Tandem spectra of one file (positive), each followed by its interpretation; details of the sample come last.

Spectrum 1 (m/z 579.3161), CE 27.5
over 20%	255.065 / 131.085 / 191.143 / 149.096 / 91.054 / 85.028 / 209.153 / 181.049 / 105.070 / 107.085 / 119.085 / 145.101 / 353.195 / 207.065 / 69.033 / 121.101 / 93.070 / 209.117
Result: Low-mass fragments fit 149.096 C10H13O+, 145.101 C11H13+, 131.085 C10H11+, 121.101 C9H13+, 119.085 C9H11+, 107.085 C8H11+, 105.070 C8H9+, 93.070 C7H9+, 91.054 C7H7+, 85.028 C4H5O2+, 69.033 C4H5O+.

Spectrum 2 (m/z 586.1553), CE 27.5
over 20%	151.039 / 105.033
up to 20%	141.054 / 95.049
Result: Ion formula probably C28H28NO13+.
Fragment ions: 151.039: C8H7O3+ | 141.054: C7H9O3+ | 105.033: C7H5O+ | 95.049: C6H7O+

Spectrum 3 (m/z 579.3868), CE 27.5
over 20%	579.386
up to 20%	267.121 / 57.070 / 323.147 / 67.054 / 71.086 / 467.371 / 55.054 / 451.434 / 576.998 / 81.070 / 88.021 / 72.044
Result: Ion formula probably C31H56NaO8+.
Fragment ions: 579.386: C31H56NaO8+ (precursor) | 323.147: C15H24NaO6+ | 267.121: C12H20NaO5+ | 81.070: C6H9+ | 71.086: C5H11+ | 67.054: C5H7+ | 57.070: C4H9+ | 55.054: C4H7+

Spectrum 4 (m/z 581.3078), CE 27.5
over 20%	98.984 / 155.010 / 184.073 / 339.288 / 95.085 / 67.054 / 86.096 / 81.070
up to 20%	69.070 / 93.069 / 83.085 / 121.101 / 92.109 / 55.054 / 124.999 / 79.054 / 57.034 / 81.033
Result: Low-mass fragments fit 121.101 C9H13+, 95.085 C7H11+, 93.069 C7H9+, 86.096 C5H12N+, 83.085 C6H11+, 81.070 C6H9+, 81.033 C5H5O+, 79.054 C6H7+, 69.070 C5H9+, 67.054 C5H7+, 57.034 C3H5O+, 55.054 C4H7+.

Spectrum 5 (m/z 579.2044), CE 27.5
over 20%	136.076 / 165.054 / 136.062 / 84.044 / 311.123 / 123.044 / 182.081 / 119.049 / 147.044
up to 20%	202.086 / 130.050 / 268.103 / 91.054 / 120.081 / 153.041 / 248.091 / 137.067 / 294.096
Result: Ranked ion formulas (unconfirmed): C24H31N6O11+ 0.14. Low-mass fragments fit 136.076 C8H10NO+, 136.062 C5H6N5+, 130.050 C5H8NO3+, 123.044 C7H7O2+, 120.081 C8H10N+, 91.054 C7H7+, 84.044 C4H6NO+.

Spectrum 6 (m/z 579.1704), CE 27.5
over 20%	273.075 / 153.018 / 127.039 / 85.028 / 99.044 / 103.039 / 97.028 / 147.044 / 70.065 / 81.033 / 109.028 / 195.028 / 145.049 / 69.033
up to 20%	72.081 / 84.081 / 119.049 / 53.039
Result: Low-mass fragments fit 145.049 C6H9O4+, 127.039 C6H7O3+, 109.028 C6H5O2+, 103.039 C4H7O3+, 99.044 C5H7O2+, 97.028 C5H5O2+, 85.028 C4H5O2+, 84.081 C5H10N+, 81.033 C5H5O+, 72.081 C4H10N+, 70.065 C4H8N+, 69.033 C4H5O+, 53.039 C4H5+.

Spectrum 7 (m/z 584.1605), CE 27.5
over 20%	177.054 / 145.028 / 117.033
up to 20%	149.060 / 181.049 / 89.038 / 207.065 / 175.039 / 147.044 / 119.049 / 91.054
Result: Ion formula probably C25H30NO15+.
Fragment ions: 207.065: C11H11O4+ | 181.049: C9H9O4+ | 177.054: C10H9O3+ | 175.039: C10H7O3+ | 149.060: C9H9O2+ | 147.044: C9H7O2+ | 145.028: C9H5O2+ | 119.049: C8H7O+ | 117.033: C8H5O+ | 91.054: C7H7+ | 89.038: C7H5+
Structure candidates for C25H26O15 [M+NH4]+, most likely first: 0.09 COc1cc(C=CC(=O)OC(C(=O)O)C(O)C(O)C(OC(=O)c2cc(OC)c(O)c(OC)c2)C(=O)O)ccc1O (in silico) | 0.04 COc1cc(C=CC(=O)OC(C(O)C(=O)O)C(O)C(OC(=O)c2cc(OC)c(O)c(OC)c2)C(=O)O)ccc1O (in silico) | 0.87 none of these

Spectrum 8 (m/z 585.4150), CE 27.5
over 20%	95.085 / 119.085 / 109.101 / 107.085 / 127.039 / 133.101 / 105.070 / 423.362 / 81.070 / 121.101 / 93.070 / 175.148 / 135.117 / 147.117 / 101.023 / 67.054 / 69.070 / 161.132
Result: Ion formula probably C36H57O6+.
Fragment ions: 423.362: C30H47O+ | 175.148: C13H19+ | 161.132: C12H17+ | 147.117: C11H15+ | 135.117: C10H15+ | 133.101: C10H13+ | 127.039: C6H7O3+ | 121.101: C9H13+ | 119.085: C9H11+ | 109.101: C8H13+ | 107.085: C8H11+ | 105.070: C8H9+ | 101.023: C4H5O3+ | 95.085: C7H11+ | 93.070: C7H9+ | 81.070: C6H9+ | 69.070: C5H9+ | 67.054: C5H7+

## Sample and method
Organism listed for the study: Glycine max
Instrument: Q Exactive
Study: Reference metabolome of Glycine max, several tissues, redundant spectra removed
